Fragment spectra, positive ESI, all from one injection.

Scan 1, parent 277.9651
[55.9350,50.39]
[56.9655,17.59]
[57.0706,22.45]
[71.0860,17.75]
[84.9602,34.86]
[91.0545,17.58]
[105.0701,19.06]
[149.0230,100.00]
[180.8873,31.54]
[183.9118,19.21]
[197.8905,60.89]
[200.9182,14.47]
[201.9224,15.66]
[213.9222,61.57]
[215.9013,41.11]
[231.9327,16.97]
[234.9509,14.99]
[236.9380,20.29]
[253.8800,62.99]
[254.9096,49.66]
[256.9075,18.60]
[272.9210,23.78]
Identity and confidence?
Reads as inorganic or metal-containing ion. (p = 0.80). Elutes at 390 s.

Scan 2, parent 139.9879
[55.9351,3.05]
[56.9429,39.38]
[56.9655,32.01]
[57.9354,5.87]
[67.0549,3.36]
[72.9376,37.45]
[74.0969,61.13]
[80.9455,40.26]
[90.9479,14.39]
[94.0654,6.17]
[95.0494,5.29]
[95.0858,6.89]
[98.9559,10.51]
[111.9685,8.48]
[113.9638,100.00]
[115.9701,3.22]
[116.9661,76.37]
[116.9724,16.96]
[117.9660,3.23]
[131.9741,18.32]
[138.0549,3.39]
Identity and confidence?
Reads as inorganic or metal-containing ion. (p = 0.80). Elutes at 391 s.

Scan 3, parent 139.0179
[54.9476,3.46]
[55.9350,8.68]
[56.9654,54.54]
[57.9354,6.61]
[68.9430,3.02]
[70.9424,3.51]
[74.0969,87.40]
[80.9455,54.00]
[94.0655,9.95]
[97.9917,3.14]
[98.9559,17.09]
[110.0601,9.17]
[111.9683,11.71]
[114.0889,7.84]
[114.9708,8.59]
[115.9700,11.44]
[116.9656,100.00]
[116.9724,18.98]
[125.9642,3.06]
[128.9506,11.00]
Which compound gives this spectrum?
Reads as inorganic or metal-containing ion. A better scan would help confirm this. (p = 0.78). Elutes at 391 s.

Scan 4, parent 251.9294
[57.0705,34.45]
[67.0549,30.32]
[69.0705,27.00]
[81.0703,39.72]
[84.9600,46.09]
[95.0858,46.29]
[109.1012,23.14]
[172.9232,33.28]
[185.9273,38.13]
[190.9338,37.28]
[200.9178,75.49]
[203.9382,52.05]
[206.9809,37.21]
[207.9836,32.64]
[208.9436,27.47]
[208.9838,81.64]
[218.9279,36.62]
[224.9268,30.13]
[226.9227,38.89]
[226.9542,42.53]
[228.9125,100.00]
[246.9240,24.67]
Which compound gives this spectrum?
Reads as inorganic or metal-containing ion. (p = 0.80). Elutes at 392 s.

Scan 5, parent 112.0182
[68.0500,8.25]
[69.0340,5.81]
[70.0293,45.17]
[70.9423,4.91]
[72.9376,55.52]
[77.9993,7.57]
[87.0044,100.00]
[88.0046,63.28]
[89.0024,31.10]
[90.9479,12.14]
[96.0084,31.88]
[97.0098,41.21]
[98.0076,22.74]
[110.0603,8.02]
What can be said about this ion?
Not annotated. Elutes at 390 s.

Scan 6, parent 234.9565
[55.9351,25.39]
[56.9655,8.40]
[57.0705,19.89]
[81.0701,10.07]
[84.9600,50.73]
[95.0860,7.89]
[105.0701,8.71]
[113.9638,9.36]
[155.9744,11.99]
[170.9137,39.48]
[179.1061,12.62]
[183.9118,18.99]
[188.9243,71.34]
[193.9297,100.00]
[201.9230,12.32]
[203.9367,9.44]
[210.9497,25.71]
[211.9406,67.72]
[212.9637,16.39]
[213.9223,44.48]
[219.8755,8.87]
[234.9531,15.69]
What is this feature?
Reads as inorganic or metal-containing ion. (p = 0.80). Elutes at 389 s.

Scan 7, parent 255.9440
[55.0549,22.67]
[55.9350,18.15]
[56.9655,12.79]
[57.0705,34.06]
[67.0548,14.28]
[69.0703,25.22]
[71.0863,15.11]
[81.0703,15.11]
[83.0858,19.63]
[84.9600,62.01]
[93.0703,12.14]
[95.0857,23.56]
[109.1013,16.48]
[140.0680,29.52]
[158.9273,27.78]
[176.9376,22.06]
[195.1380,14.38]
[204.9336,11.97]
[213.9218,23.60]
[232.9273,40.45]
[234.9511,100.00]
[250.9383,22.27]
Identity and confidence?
By mass alone: 55.0549 C4H7+. Elutes at 391 s.

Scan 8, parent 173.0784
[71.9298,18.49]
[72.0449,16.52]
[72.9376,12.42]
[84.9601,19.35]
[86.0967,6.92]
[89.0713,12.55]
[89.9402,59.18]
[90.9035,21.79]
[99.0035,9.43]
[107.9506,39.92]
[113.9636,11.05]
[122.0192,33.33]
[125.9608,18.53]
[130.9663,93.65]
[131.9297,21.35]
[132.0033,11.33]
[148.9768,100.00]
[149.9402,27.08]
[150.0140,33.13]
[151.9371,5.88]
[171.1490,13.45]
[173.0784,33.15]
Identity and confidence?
Ion formula probably C6H14NaO4+. This spectrum alone may not be enough to confirm it. Much of the strong signal is not assigned to this ion. Elutes at 391 s.

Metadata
Acquired on: Q Exactive Plus
Run type: pooled QC
Method: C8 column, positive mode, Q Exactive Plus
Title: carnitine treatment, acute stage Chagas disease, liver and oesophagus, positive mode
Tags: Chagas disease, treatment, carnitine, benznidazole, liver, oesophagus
